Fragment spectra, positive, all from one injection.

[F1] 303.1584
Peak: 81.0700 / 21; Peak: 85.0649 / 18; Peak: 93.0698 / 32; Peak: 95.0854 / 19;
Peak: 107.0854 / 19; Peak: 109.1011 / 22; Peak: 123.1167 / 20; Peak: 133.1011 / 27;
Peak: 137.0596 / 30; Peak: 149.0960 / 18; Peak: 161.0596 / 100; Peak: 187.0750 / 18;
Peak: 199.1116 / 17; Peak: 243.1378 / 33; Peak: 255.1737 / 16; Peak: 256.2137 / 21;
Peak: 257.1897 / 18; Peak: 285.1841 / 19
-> Ion C18H23O4+, likely [M+H]+ of C18H22O4; structure open. Retention 4.5 min.
Annotated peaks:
  m/z 81.0700 C6H9+
  m/z 85.0649 C5H9O+
  m/z 93.0698 C7H9+
  m/z 95.0854 C7H11+
  m/z 107.0854 C8H11+
  m/z 109.1011 C8H13+
  m/z 123.1167 C9H15+
  m/z 133.1011 C10H13+
  m/z 149.0960 C10H13O+
  m/z 161.0596 C10H9O2+
  m/z 187.0750 C12H11O2+
  m/z 199.1116 C14H15O+
  m/z 243.1378 C16H19O2+
Structure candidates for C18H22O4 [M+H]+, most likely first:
  COC(=O)C1(C)CCCC2(C)c3ccc(O)cc3C(=O)CC12 0.10
  COC(=O)C1(C)CCCC2(C)c3cc(O)c(O)cc3C=CC12 0.08
  COC(=O)C1(C)CCCC2(C)c3cc(O)ccc3C(=O)CC12 (in silico) 0.03
  not listed 0.79

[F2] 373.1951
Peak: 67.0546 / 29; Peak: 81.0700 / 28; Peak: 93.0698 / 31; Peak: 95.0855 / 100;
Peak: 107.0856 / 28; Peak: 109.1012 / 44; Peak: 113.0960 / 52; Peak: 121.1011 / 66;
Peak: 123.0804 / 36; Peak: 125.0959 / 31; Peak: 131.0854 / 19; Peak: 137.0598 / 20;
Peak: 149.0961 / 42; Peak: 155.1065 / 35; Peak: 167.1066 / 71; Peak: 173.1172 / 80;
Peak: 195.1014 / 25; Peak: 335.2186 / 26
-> Low-mass fragments fit 173.1172 C9H17O3+, 155.1065 C9H15O2+, 149.0961 C10H13O+, 131.0854 C10H11+, 123.0804 C8H11O+, 121.1011 C9H13+, 113.0960 C7H13O+, 109.1012 C8H13+, 107.0856 C8H11+, 95.0855 C7H11+, 93.0698 C7H9+, 81.0700 C6H9+, 67.0546 C5H7+. Formula candidates: C17H29N2O7+, score 0.09. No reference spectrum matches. Retention 4.8 min.

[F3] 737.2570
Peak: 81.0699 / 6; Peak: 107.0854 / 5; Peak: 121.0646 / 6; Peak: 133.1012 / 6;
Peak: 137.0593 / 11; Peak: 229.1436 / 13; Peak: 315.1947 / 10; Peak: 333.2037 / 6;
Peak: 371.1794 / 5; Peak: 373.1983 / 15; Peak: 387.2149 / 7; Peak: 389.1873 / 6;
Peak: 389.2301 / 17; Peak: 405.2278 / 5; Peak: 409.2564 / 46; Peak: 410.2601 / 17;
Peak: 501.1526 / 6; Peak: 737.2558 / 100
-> Low-mass fragments fit 133.1012 C10H13+, 107.0854 C8H11+, 81.0699 C6H9+. Formula candidates: C40H42NaO12+, score 0.09. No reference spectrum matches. Retention 4.4 min.

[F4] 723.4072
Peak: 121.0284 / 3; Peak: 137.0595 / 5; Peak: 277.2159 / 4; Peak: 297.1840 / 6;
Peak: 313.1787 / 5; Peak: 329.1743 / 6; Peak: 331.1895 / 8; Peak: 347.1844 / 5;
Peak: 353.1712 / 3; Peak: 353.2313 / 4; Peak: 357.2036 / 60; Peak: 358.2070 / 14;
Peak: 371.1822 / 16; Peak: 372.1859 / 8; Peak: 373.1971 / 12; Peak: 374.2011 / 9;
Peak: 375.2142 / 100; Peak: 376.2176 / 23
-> Formula candidates: C35H64O13P+, score 0.17. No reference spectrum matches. Retention 4.2 min.

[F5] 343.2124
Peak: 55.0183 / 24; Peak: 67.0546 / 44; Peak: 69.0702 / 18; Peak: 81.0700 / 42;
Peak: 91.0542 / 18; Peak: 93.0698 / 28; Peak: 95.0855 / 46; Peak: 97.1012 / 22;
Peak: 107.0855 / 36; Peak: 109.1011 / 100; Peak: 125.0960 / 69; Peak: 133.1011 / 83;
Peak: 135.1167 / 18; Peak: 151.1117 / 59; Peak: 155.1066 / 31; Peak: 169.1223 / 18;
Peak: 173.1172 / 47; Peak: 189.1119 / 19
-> Ion formula probably C18H31O6+. This ion alone may not settle the call. Retention 5.0 min.
Annotated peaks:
  m/z 55.0183 C3H3O+
  m/z 67.0546 C5H7+
  m/z 69.0702 C5H9+
  m/z 81.0700 C6H9+
  m/z 91.0542 C7H7+
  m/z 93.0698 C7H9+
  m/z 95.0855 C7H11+
  m/z 97.1012 C7H13+
  m/z 107.0855 C8H11+
  m/z 109.1011 C8H13+
  m/z 125.0960 C8H13O+
  m/z 133.1011 C10H13+
  m/z 135.1167 C10H15+
  m/z 151.1117 C10H15O+
  m/z 155.1066 C9H15O2+
  m/z 169.1223 C10H17O2+
  m/z 173.1172 C9H17O3+
  m/z 189.1119 C9H17O4+

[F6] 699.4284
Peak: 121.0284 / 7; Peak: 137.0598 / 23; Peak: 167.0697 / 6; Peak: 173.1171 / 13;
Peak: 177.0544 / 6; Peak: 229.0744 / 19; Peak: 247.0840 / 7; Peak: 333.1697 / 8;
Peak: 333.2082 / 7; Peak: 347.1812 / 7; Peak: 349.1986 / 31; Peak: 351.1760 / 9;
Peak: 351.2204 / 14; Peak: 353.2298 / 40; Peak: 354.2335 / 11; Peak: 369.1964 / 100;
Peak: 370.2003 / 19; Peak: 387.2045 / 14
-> Formula candidates: C42H56FN4O4+, score 0.13. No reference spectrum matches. Retention 3.9 min.

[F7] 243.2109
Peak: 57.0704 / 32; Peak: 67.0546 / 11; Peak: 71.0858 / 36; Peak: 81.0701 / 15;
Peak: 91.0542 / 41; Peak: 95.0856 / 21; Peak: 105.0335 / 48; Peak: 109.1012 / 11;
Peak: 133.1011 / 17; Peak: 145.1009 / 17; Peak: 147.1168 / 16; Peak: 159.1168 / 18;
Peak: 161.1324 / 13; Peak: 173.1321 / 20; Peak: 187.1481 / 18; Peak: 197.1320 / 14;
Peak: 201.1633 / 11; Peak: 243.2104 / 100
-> Composition C18H27+; not identified further. Retention 4.7 min.
Annotated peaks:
  m/z 57.0704 C4H9+
  m/z 67.0546 C5H7+
  m/z 71.0858 C5H11+
  m/z 81.0701 C6H9+
  m/z 91.0542 C7H7+
  m/z 95.0856 C7H11+
  m/z 109.1012 C8H13+
  m/z 133.1011 C10H13+
  m/z 145.1009 C11H13+
  m/z 147.1168 C11H15+
  m/z 159.1168 C12H15+
  m/z 161.1324 C12H17+
  m/z 173.1321 C13H17+
  m/z 187.1481 C14H19+
  m/z 201.1633 C15H21+
  m/z 243.2104 precursor

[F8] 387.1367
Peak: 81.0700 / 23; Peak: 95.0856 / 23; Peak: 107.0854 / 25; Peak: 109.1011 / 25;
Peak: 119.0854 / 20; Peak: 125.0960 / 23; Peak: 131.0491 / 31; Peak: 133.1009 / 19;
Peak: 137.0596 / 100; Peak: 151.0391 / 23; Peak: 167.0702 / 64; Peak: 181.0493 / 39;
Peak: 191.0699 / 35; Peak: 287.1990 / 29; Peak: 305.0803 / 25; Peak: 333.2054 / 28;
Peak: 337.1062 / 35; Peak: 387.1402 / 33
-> Formula candidates: C20H23N2O4S+, score 0.64; C14H24N2NaO9+, score 0.17. Top candidate: [M+H]+ of C20H22N2O4S. If C20H23N2O4S+: main product ions: 191.0699 C11H11O3+, 181.0493 C9H9O4+, 167.0702 C9H11O3+, 151.0391 C8H7O3+, 133.1009 C10H13+, 131.0491 C9H7O+, 125.0960 C8H13O+, 119.0854 C9H11+, 109.1011 C8H13+, 107.0854 C8H11+, 95.0856 C7H11+, 81.0700 C6H9+. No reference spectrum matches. Retention 3.9 min.

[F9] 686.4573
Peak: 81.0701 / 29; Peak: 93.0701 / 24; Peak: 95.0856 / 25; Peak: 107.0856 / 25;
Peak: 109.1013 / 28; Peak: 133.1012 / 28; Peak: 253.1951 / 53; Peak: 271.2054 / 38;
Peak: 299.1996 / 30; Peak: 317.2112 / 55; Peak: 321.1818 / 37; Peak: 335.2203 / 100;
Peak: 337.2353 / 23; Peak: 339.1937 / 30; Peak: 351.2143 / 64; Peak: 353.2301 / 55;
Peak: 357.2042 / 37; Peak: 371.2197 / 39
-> Low-mass fragments fit 133.1012 C10H13+, 109.1013 C8H13+, 107.0856 C8H11+, 95.0856 C7H11+, 93.0701 C7H9+, 81.0701 C6H9+. Formula: undetermined. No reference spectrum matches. Retention 5.0 min.

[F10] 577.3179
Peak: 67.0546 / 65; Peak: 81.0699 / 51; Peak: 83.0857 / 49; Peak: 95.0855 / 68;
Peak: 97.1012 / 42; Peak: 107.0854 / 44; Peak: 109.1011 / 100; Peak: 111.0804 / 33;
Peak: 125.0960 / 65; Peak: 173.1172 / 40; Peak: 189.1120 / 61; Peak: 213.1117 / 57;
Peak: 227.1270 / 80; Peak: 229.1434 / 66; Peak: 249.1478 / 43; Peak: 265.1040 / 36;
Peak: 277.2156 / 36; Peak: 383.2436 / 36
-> Low-mass fragments fit 173.1172 C9H17O3+, 125.0960 C8H13O+, 111.0804 C7H11O+, 109.1011 C8H13+, 107.0854 C8H11+, 97.1012 C7H13+, 95.0855 C7H11+, 83.0857 C6H11+, 81.0699 C6H9+, 67.0546 C5H7+. Formula: undetermined. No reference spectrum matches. Retention 4.8 min.

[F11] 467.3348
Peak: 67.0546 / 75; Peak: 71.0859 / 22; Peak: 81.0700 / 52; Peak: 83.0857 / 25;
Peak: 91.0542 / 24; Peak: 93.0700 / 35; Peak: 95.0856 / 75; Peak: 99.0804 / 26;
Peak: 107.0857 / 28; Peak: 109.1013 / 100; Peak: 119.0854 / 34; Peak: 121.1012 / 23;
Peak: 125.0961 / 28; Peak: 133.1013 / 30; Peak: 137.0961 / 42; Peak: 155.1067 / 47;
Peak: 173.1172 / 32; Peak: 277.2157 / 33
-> Ion formula probably C27H47O6+. Retention 5.0 min.
Annotated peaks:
  m/z 67.0546 C5H7+
  m/z 71.0859 C5H11+
  m/z 81.0700 C6H9+
  m/z 83.0857 C6H11+
  m/z 91.0542 C7H7+
  m/z 93.0700 C7H9+
  m/z 95.0856 C7H11+
  m/z 99.0804 C6H11O+
  m/z 107.0857 C8H11+
  m/z 109.1013 C8H13+
  m/z 119.0854 C9H11+
  m/z 121.1012 C9H13+
  m/z 125.0961 C8H13O+
  m/z 133.1013 C10H13+
  m/z 137.0961 C9H13O+
  m/z 155.1067 C9H15O2+
  m/z 173.1172 C9H17O3+
  m/z 277.2157 C18H29O2+

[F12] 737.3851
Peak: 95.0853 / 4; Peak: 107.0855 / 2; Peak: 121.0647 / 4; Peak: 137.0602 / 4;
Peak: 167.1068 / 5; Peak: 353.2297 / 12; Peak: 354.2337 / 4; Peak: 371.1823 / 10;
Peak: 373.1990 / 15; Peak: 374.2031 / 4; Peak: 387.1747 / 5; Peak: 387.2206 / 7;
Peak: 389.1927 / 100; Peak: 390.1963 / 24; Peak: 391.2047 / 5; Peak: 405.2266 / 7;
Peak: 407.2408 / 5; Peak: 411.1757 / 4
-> Ion formula probably C40H58NaO11+. This ion alone may not settle the call. Retention 4.3 min.
Annotated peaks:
  m/z 167.1068 C10H15O2+
  m/z 353.2297 C18H34NaO5+
  m/z 371.1823 C20H28NaO5+
  m/z 387.1747 C29H23O+
  m/z 387.2206 C16H35O10+
  m/z 389.1927 C20H30NaO6+
  m/z 411.1757 C22H28NaO6+

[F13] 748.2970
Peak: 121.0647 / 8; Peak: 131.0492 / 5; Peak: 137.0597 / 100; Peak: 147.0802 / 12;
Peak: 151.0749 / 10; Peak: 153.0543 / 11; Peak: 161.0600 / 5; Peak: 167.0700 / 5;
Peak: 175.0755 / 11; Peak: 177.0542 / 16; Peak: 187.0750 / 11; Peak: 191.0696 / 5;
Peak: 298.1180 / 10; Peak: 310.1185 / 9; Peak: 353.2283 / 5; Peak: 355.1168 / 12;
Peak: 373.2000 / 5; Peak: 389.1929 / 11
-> Formula candidates: C28H50N3O20+, score 0.13. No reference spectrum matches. Retention 4.3 min.

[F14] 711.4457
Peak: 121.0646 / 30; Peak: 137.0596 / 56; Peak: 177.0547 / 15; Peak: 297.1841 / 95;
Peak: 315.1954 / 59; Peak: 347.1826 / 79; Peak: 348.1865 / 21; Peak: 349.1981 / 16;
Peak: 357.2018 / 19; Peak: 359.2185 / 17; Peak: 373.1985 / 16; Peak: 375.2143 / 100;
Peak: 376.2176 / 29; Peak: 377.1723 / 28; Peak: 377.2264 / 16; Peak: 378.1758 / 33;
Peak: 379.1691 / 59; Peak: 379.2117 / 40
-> Formula: undetermined. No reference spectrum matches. Retention 4.0 min.

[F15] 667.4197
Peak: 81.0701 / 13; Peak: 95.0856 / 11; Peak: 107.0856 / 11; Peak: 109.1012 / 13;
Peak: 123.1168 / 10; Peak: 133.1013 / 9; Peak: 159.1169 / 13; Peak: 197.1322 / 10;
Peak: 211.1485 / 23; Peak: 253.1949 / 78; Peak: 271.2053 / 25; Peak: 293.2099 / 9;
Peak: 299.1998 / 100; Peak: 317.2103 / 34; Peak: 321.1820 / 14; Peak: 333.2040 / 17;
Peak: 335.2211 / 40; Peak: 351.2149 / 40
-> Formula candidates: C40H59O8+, score 0.65. Top candidate: [M+H]+ of C40H58O8. If C40H59O8+: fragments: 351.2149 C20H31O5+, 335.2211 C20H31O4+, 317.2103 C20H29O3+, 299.1998 C20H27O2+, 293.2099 C18H29O3+, 271.2053 C19H27O+, 253.1949 C19H25+, 211.1485 C16H19+, 197.1322 C15H17+, 159.1169 C12H15+, 133.1013 C10H13+, 123.1168 C9H15+, 109.1012 C8H13+, 107.0856 C8H11+, 95.0856 C7H11+, 81.0701 C6H9+. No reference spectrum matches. Retention 5.0 min.

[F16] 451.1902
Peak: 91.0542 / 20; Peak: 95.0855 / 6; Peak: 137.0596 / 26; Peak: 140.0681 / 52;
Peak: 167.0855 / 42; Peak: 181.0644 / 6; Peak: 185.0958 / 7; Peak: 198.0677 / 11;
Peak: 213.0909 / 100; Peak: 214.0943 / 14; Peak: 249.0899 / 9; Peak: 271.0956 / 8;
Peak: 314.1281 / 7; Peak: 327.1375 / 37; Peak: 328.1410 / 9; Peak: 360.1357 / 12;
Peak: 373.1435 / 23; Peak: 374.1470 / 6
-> Precursor loses C6H6 to 373.1435. Low-mass fragments fit 95.0855 C7H11+, 91.0542 C7H7+. Formula: undetermined. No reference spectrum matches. Retention 4.5 min.

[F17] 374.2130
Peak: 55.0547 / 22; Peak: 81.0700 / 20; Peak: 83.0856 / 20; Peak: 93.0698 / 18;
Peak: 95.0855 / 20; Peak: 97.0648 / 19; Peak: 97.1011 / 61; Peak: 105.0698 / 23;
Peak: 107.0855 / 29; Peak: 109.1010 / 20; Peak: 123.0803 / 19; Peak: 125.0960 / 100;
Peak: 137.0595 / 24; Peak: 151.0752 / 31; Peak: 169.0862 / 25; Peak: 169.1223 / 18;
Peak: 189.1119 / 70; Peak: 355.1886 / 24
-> Low-mass fragments fit 169.1223 C10H17O2+, 125.0960 C8H13O+, 123.0803 C8H11O+, 109.1010 C8H13+, 107.0855 C8H11+, 105.0698 C8H9+, 97.1011 C7H13+, 97.0648 C6H9O+, 95.0855 C7H11+, 93.0698 C7H9+, 83.0856 C6H11+, 81.0700 C6H9+, 55.0547 C4H7+. Formula: undetermined. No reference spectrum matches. Retention 4.1 min.

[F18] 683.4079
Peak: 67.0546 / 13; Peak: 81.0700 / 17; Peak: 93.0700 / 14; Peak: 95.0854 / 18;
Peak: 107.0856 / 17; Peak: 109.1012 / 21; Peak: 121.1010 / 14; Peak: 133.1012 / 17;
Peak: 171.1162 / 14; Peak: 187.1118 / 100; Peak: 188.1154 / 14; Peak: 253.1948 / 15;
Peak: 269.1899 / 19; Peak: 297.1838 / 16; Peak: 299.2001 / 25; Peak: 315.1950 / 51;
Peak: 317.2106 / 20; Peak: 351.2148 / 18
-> Low-mass fragments fit 171.1162 C13H15+, 133.1012 C10H13+, 121.1010 C9H13+, 109.1012 C8H13+, 107.0856 C8H11+, 95.0854 C7H11+, 93.0700 C7H9+, 81.0700 C6H9+, 67.0546 C5H7+. Formula: undetermined. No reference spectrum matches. Retention 5.1 min.

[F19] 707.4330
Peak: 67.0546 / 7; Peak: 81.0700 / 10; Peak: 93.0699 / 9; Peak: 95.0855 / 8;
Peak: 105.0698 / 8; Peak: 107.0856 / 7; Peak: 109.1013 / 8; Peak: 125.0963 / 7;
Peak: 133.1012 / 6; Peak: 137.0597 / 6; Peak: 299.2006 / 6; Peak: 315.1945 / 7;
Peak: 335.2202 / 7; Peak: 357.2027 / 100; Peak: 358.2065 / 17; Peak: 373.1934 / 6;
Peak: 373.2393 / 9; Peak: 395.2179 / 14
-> Low-mass fragments fit 133.1012 C10H13+, 125.0963 C8H13O+, 109.1013 C8H13+, 107.0856 C8H11+, 105.0698 C8H9+, 95.0855 C7H11+, 93.0699 C7H9+, 81.0700 C6H9+, 67.0546 C5H7+. Formula candidates: C34H63N2O13+, score 0.09. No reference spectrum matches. Retention 4.9 min.

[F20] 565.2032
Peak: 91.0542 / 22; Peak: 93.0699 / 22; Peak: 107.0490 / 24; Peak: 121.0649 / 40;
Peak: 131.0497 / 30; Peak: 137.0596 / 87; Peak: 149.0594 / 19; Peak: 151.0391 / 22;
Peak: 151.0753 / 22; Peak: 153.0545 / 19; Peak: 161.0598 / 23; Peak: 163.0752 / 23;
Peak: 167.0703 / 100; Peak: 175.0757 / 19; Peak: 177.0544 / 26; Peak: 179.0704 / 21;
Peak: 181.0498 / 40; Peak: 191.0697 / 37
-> Low-mass fragments fit 153.0545 C8H9O3+, 107.0490 C7H7O+, 93.0699 C7H9+, 91.0542 C7H7+. Formula candidates: C26H33N2O12+, score 0.21; C31H33O10+, score 0.11; C29H34NaO10+, score 0.10. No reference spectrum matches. Retention 3.9 min.

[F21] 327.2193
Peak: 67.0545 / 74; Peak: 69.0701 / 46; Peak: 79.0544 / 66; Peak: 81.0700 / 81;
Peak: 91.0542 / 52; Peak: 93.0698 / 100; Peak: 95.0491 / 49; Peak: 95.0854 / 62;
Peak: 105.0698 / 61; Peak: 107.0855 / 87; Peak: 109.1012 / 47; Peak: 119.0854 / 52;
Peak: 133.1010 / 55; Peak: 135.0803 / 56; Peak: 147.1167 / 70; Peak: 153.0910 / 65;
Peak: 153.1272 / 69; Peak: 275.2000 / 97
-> Low-mass fragments fit 147.1167 C11H15+, 135.0803 C9H11O+, 133.1010 C10H13+, 119.0854 C9H11+, 109.1012 C8H13+, 107.0855 C8H11+, 105.0698 C8H9+, 95.0854 C7H11+, 95.0491 C6H7O+, 93.0698 C7H9+, 91.0542 C7H7+, 81.0700 C6H9+, 79.0544 C6H7+, 69.0701 C5H9+, 67.0545 C5H7+. Formula: undetermined. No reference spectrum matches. Retention 4.8 min.

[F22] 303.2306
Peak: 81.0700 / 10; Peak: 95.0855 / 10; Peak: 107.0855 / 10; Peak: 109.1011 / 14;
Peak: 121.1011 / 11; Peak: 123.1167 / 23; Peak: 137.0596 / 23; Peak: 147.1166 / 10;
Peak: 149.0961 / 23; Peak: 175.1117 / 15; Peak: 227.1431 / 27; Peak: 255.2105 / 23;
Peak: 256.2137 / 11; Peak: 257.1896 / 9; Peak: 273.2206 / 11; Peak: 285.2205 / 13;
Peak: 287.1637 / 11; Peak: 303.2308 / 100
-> Composition C20H31O2+; not identified further. Retention 4.1 min.
Annotated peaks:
  m/z 81.0700 C6H9+
  m/z 95.0855 C7H11+
  m/z 107.0855 C8H11+
  m/z 109.1011 C8H13+
  m/z 121.1011 C9H13+
  m/z 123.1167 C9H15+
  m/z 147.1166 C11H15+
  m/z 149.0961 C10H13O+
  m/z 175.1117 C12H15O+
  m/z 255.2105 C19H27+
  m/z 257.1896 C18H25O+
  m/z 273.2206 C19H29O+
  m/z 285.2205 C20H29O+
  m/z 303.2308 precursor

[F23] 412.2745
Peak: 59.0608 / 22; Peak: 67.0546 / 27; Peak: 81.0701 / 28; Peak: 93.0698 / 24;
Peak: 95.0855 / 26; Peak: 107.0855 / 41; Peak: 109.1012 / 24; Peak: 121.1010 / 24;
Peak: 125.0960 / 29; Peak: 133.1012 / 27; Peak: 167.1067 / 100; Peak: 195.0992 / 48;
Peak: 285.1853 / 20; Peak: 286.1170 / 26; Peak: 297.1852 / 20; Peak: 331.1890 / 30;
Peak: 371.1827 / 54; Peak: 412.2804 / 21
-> Low-mass fragments fit 133.1012 C10H13+, 125.0960 C8H13O+, 121.1010 C9H13+, 109.1012 C8H13+, 107.0855 C8H11+, 95.0855 C7H11+, 93.0698 C7H9+, 81.0701 C6H9+, 67.0546 C5H7+, 59.0608 C2H7N2+. Formula: undetermined. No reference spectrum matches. Retention 4.3 min.

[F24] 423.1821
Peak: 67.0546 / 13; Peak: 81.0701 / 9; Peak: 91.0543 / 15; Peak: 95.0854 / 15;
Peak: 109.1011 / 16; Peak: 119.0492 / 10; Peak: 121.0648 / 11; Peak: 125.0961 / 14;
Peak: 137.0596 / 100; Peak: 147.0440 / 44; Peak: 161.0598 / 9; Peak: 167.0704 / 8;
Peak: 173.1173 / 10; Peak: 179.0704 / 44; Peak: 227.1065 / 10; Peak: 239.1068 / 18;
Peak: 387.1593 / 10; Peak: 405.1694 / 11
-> Low-mass fragments fit 173.1173 C9H17O3+, 125.0961 C8H13O+, 109.1011 C8H13+, 95.0854 C7H11+, 91.0543 C7H7+, 81.0701 C6H9+, 67.0546 C5H7+. Formula: undetermined. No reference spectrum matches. Retention 4.3 min.

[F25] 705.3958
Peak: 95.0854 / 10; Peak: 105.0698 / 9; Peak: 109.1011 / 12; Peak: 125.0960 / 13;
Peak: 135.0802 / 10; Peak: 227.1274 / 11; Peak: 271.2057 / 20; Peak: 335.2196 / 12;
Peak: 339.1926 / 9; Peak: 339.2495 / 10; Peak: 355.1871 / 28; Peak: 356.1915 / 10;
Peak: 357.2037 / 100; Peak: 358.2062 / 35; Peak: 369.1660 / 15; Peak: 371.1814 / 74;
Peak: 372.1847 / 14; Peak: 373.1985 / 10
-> Ion formula probably C40H58NaO9+. Retention 4.7 min.
Annotated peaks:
  m/z 95.0854 C7H11+
  m/z 105.0698 C8H9+
  m/z 109.1011 C8H13+
  m/z 125.0960 C8H13O+
  m/z 135.0802 C9H11O+
  m/z 227.1274 C12H19O4+
  m/z 271.2057 C19H27O+
  m/z 335.2196 C18H32NaO4+
  m/z 339.1926 C20H28NaO3+
  m/z 339.2495 C18H36NaO4+
  m/z 355.1871 C20H28NaO4+
  m/z 357.2037 C20H30NaO4+
  m/z 369.1660 C20H26NaO5+
  m/z 371.1814 C20H28NaO5+
  m/z 373.1985 C20H30NaO5+

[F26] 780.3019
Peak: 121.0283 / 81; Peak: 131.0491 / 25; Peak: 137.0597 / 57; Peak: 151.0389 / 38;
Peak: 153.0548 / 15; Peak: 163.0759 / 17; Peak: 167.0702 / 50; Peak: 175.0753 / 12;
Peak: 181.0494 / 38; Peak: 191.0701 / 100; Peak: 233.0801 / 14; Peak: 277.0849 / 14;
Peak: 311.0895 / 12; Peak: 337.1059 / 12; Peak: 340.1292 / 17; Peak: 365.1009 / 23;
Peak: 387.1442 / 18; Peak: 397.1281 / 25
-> Low-mass fragments fit 153.0548 C8H9O3+. Formula: undetermined. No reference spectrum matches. Retention 3.8 min.

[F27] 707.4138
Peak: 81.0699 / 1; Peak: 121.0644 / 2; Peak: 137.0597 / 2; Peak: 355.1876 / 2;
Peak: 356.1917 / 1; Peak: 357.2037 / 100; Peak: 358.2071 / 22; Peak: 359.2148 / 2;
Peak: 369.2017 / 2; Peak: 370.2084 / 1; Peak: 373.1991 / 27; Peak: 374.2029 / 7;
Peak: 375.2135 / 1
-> Ion formula probably C40H60NaO9+. Retention 4.5 min.
Annotated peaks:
  m/z 357.2037 C20H30NaO4+

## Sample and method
Species: Mus musculus
MS platform: Q Exactive
Study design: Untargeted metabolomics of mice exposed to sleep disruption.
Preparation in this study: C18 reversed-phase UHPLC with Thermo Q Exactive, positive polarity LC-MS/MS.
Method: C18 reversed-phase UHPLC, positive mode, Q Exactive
Strain: C57BL/6N
Treatment: sleep disruption (group not specified)
Study: ONR MouseStudy
